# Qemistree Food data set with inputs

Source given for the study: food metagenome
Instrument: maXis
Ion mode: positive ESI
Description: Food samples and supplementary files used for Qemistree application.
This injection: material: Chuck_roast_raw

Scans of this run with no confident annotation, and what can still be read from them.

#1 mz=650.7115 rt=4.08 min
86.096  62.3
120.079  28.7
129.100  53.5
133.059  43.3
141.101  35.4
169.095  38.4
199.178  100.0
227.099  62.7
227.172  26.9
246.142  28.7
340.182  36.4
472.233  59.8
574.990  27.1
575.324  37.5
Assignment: By mass alone: 86.096 C5H12N+.

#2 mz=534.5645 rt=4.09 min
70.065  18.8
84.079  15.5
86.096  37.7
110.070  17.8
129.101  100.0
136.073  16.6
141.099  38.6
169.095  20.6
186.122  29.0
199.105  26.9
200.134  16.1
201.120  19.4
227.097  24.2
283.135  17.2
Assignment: By mass alone: 86.096 C5H12N+, 84.079 C5H10N+, 70.065 C4H8N+.

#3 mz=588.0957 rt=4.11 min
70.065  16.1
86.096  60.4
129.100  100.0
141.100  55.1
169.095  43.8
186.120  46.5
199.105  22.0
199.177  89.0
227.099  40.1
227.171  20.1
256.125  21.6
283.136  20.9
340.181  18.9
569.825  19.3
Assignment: By mass alone: 86.096 C5H12N+, 70.065 C4H8N+.

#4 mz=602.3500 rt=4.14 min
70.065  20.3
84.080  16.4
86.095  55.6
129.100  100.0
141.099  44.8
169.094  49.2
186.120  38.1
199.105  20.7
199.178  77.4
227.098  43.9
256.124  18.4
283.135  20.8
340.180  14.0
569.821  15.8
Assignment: By mass alone: 86.095 C5H12N+, 84.080 C5H10N+, 70.065 C4H8N+.

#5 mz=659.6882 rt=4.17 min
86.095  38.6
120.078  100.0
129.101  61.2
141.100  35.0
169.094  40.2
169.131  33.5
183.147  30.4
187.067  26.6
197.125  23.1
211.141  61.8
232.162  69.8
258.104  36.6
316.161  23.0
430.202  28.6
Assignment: By mass alone: 86.095 C5H12N+.

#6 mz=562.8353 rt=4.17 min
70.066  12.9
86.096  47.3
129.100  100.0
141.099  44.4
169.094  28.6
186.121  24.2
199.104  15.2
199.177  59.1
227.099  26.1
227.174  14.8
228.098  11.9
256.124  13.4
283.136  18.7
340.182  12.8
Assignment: By mass alone: 86.096 C5H12N+, 70.066 C4H8N+.

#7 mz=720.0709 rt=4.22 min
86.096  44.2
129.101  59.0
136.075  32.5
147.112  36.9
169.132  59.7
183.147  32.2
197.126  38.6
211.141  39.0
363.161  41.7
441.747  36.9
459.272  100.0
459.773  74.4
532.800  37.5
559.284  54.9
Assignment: By mass alone: 86.096 C5H12N+.

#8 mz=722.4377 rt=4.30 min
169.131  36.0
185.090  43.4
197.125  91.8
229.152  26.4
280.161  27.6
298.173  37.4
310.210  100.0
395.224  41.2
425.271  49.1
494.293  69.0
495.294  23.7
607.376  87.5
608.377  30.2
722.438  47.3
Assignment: Likely formula C35H59N7O9 ([M+H]+, ion C35H60N7O9+). Class: Polypeptides. (p = 0.89).
Peak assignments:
- m/z 722.438 C35H60N7O9+ precursor
- m/z 229.152 C11H21N2O3+
- m/z 197.125 C5H17N4O4+
